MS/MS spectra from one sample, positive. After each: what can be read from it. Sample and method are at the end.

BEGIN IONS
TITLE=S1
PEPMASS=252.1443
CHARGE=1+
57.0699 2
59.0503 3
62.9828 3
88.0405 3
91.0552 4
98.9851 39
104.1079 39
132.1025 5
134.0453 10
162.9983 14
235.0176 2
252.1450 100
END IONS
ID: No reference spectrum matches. No confident formula. Small ions: 132.1025 C6H14NO2+, 104.1079 C5H14NO+, 91.0552 C7H7+. Often a marker: 104.1079 (choline); isomers are possible. Eluted at 11.1 min.

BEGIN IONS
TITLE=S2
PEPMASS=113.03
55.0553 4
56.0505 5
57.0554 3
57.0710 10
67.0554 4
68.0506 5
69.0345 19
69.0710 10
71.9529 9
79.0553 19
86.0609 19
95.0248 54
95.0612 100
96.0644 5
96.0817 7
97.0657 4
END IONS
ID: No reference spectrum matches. No confident formula. Eluted at 11.1 min.

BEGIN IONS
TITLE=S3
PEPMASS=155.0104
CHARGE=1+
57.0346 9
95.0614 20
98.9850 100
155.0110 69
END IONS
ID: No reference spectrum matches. No confident formula. Eluted at 11.1 min.

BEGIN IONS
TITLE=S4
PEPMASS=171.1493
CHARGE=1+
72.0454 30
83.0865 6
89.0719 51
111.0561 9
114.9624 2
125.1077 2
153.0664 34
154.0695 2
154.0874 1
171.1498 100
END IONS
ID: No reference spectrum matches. No confident formula. Small ions: 89.0719 C3H9N2O+, 83.0865 C6H11+. Eluted at 11.1 min.

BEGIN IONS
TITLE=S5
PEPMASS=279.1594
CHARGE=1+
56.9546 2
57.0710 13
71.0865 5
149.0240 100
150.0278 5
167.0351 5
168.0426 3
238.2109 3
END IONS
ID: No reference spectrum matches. No confident formula. Eluted at 11.1 min.

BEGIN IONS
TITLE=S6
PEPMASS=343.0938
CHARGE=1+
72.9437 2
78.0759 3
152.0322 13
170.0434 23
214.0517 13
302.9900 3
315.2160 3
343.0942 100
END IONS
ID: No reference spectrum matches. No confident formula. Eluted at 11.2 min.

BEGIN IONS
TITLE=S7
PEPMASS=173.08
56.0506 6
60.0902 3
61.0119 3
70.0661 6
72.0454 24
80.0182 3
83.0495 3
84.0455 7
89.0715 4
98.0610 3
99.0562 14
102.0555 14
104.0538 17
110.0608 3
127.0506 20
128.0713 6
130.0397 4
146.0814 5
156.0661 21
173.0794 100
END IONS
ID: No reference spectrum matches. No confident formula. Small ions: 128.0713 C6H10NO2+, 127.0506 C5H7N2O2+, 110.0608 C6H8NO+, 102.0555 C4H8NO2+, 99.0562 C4H7N2O+, 98.0610 C5H8NO+, 83.0495 C5H7O+. Eluted at 11.2 min.

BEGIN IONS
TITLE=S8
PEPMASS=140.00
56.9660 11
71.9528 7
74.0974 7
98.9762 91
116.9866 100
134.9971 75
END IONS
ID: Reads as inorganic or metal-containing ion. Eluted at 11.2 min.

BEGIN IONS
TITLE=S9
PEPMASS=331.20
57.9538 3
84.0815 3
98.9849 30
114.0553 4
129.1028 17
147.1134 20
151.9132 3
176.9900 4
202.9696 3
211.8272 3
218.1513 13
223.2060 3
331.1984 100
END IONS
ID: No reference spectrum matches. No confident formula. Small ions: 147.1134 C6H15N2O2+, 129.1028 C6H13N2O+, 114.0553 C5H8NO2+, 84.0815 C5H10N+. Eluted at 11.3 min.

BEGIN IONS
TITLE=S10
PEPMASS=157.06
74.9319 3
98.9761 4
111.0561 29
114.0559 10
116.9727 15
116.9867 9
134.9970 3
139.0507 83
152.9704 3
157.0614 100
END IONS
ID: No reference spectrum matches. No confident formula. Small ions: 139.0507 C6H7N2O2+, 114.0559 C5H8NO2+, 111.0561 C5H7N2O+. Eluted at 11.3 min.

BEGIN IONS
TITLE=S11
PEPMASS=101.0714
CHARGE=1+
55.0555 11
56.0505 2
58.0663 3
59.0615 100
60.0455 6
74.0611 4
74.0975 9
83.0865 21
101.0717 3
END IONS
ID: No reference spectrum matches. No confident formula. Eluted at 11.3 min.

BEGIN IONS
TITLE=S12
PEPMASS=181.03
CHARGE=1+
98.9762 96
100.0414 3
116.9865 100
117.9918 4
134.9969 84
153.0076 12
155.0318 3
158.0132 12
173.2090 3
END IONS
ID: Probably not a sample metabolite as such: calcium adduct ion, CaC9H10Na+. Eluted at 11.3 min.

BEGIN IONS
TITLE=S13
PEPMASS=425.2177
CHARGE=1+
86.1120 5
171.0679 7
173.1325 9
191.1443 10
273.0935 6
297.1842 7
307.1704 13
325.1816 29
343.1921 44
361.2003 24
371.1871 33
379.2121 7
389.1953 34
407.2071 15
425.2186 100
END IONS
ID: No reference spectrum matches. No confident formula. Small ions: 173.1325 C13H17+. Eluted at 11.3 min.

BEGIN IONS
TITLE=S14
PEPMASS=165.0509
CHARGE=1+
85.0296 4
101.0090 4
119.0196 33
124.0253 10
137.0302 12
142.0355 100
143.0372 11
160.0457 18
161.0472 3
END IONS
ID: Probably not a sample metabolite as such: magnesium adduct ion, MgC6H9N2O2+. Eluted at 11.4 min.

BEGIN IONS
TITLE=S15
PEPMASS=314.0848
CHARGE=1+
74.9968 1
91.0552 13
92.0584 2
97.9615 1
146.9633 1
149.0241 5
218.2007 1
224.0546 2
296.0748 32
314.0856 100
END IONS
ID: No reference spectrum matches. No confident formula. Small ions: 91.0552 C7H7+. Often a marker: 91.0552 (benzyl or tropylium); isomers are possible. Eluted at 11.4 min.

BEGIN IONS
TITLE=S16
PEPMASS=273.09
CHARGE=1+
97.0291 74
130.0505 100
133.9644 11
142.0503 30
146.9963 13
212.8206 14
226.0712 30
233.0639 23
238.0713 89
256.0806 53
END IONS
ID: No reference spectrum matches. No confident formula. Small ions: 142.0503 C6H8NO3+, 130.0505 C5H8NO3+, 97.0291 C5H5O2+. Eluted at 11.4 min.

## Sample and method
Organism: Solirubrobacter_sp
MS platform: Q Exactive
Preparation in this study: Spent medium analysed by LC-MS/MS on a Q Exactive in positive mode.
Run details: material: spent medium; treatment: bacterial isolate incubation in plant exudates; method: Q Exactive, positive mode, LC-MS/MS; strain: URHD0082
Study: Avena isolates exudates uptake
